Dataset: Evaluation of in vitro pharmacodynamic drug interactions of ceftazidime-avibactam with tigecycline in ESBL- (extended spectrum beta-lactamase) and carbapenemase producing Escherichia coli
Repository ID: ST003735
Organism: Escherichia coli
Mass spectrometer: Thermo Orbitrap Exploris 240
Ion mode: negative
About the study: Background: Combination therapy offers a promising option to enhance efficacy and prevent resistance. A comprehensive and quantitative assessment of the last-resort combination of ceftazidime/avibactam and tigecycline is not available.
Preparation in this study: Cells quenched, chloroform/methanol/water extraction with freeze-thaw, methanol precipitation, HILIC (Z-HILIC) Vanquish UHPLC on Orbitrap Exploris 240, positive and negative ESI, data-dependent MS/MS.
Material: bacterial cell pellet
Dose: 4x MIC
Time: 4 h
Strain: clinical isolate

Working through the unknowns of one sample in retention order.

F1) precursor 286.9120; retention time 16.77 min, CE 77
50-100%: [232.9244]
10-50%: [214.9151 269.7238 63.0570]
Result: Likely inorganic or metal-containing ion.

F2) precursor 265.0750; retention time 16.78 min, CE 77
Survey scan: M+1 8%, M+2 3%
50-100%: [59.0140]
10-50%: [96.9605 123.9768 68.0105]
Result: The ion is C10H17O6S-. A better scan would help confirm this.
Annotated peaks: 96.9605 HO4S-; 59.0140 C2H3O2-

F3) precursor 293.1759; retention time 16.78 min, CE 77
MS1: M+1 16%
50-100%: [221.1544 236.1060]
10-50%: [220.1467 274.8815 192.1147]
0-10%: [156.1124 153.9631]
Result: Candidate ion formulas, none certain: C17H25O4- (score 0.84, explains 60%). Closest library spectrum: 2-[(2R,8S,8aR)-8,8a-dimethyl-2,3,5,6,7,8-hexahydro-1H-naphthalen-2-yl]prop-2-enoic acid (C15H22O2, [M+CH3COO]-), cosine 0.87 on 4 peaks; too weak to name it.

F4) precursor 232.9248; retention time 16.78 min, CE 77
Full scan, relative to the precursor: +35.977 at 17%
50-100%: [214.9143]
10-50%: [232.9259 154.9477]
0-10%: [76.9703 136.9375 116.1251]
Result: Likely inorganic or metal-containing ion.

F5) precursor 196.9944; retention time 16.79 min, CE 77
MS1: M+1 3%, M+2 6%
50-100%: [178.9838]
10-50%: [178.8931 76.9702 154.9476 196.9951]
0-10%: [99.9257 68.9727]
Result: Likely inorganic or metal-containing ion.

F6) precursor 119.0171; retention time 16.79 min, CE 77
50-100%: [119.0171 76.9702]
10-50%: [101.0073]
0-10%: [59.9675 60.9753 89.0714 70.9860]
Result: Best ion formula, uncertain: C4H7O2S-. Class: Sulfonyls.
Annotated peaks: 119.0171 C4H7O2S- (precursor); 101.0073 C4H5OS- (loss of H2O); 76.9702 CHO2S- (loss of C3H6); 60.9753 CHOS- (loss of C3H6O)

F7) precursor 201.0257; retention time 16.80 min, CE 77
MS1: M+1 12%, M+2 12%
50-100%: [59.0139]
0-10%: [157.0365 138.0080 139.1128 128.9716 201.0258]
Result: Candidate ion formulas, none certain: C5H13O4S2- (score 0.10, explains 54%).

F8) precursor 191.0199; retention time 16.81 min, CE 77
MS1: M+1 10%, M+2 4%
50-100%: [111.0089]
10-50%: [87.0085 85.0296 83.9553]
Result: Likely Citric acid, O=C(O)CC(O)(CC(=O)O)C(=O)O or a close isomer (C6H8O7, [M-H]-). Class: Carboxylic acids and derivatives.
Candidates for C6H8O7 [M-H]-, with the chance of each: Citric acid, O=C(O)CC(O)(CC(=O)O)C(=O)O, p=0.45; something else, p=0.55
Annotated peaks: 111.0089 C5H3O3- (loss of CH4O4); 87.0085 C3H3O3-; 85.0296 C4H5O2-

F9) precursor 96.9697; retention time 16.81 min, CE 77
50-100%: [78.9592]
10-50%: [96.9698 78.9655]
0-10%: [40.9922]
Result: Best ion formula, uncertain: CH2ClO3-. A better scan would help confirm this.
Candidates for CH3ClO3 [M-H]-, with the chance of each: chloromethanetriol, OC(O)(O)Cl, p=0.21; something else, p=0.79
Annotated peaks: 96.9698 CH2ClO3- (precursor); 78.9592 CClO2- (loss of H2O)

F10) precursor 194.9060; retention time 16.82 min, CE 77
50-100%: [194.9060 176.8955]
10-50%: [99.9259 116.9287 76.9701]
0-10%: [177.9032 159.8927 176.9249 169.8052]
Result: Likely inorganic or metal-containing ion.

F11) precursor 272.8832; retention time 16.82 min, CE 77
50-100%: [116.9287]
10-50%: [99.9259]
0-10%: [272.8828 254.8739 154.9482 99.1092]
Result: Likely inorganic or metal-containing ion. A better scan would help confirm this.

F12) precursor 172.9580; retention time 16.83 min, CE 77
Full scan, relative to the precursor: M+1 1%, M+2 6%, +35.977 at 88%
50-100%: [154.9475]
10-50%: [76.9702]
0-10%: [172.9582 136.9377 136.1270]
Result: Best ion formula, uncertain: C2H5O5S2-. Another ion of the same compound would help confirm this.
Annotated peaks: 172.9582 C2H5O5S2- (precursor); 154.9475 C2H3O4S2- (loss of H2O); 76.9702 CHO2S- (loss of CH4O3S)

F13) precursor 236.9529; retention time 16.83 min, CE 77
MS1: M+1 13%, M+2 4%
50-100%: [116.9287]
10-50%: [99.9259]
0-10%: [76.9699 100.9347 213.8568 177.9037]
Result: Likely inorganic or metal-containing ion. A better scan would help confirm this.

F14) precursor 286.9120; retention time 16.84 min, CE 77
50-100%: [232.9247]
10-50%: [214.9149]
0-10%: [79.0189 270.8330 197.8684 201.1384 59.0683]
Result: Likely inorganic or metal-containing ion.

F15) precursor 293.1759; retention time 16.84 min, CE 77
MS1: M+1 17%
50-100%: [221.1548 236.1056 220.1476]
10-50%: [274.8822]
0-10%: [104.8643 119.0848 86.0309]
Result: Candidate ion formulas, none certain: C17H25O4- (score 0.86, explains 65%).

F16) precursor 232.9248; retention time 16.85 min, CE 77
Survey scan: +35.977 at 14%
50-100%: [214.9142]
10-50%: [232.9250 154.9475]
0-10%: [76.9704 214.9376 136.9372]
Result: Likely inorganic or metal-containing ion.

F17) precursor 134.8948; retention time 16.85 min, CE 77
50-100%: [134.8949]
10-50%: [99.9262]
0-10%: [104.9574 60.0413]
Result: Likely inorganic or metal-containing ion. A better scan would help confirm this.

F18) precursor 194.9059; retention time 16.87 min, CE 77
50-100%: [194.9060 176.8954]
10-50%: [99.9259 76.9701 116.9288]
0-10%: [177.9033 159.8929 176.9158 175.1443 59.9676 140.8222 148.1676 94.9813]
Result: Likely inorganic or metal-containing ion.

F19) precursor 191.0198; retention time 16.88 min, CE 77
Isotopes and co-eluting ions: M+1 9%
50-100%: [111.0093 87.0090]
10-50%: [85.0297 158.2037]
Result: Likely Citric acid, O=C(O)CC(O)(CC(=O)O)C(=O)O or a close isomer (C6H8O7, [M-H]-). Class: Carboxylic acids and derivatives.
Candidates for C6H8O7 [M-H]-, with the chance of each: Citric acid, O=C(O)CC(O)(CC(=O)O)C(=O)O, p=0.45; something else, p=0.55
Annotated peaks: 111.0093 C5H3O3- (loss of CH4O4); 87.0090 C3H3O3-; 85.0297 C4H5O2-

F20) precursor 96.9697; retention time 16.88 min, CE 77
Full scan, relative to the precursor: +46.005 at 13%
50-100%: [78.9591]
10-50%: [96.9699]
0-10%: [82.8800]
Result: Best ion formula, uncertain: CH2ClO3-. A better scan would help confirm this.
Candidates for CH3ClO3 [M-H]-, with the chance of each: chloromethanetriol, OC(O)(O)Cl, p=0.21; something else, p=0.79
Annotated peaks: 96.9699 CH2ClO3- (precursor); 78.9591 CClO2- (loss of H2O)

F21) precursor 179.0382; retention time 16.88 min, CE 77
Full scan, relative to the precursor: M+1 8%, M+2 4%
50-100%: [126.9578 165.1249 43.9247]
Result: Best ion formula, uncertain: C6H11O4S-. A better scan would help confirm this. Some main peaks are unassigned, so the spectrum may be mixed.

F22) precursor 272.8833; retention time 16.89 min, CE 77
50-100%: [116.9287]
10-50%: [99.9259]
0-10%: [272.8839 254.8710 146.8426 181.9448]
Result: Likely inorganic or metal-containing ion. A better scan would help confirm this.

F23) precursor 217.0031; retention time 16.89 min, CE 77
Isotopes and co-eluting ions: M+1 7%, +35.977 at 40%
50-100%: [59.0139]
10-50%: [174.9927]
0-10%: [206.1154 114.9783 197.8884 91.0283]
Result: Neutral losses: C2H2O to 174.9927. Candidate ion formulas, none certain: C4H11O6P2- (score 0.14, explains 57%).

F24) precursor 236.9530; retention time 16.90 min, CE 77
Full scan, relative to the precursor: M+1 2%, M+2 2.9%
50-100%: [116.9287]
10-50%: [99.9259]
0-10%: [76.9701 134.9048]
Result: Likely inorganic or metal-containing ion. A better scan would help confirm this.

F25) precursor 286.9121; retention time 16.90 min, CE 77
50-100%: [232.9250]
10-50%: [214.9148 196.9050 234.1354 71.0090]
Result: Likely inorganic or metal-containing ion.

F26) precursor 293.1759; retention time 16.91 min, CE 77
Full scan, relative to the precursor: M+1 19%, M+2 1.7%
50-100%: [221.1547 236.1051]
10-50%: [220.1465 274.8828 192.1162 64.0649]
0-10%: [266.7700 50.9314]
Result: Candidate ion formulas, none certain: C17H25O4- (score 0.89, explains 66%). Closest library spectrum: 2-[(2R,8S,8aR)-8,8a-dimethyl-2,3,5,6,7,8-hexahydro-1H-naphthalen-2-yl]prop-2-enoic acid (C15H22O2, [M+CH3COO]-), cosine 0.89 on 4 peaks; too weak to name it.

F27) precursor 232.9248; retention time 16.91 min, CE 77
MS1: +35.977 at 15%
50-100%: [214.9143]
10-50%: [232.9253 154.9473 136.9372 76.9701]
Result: Likely inorganic or metal-containing ion.

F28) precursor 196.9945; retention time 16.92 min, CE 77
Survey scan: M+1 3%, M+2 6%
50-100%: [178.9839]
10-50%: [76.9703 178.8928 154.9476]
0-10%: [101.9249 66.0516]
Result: Likely inorganic or metal-containing ion.

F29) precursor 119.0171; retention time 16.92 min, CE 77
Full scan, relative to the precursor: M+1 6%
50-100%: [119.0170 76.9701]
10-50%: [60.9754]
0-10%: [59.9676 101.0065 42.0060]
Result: Best ion formula, uncertain: C4H7O2S-. Class: Sulfonyls.
Annotated peaks: 119.0170 C4H7O2S- (precursor); 101.0065 C4H5OS- (loss of H2O); 76.9701 CHO2S- (loss of C3H6); 60.9754 CHOS- (loss of C3H6O)
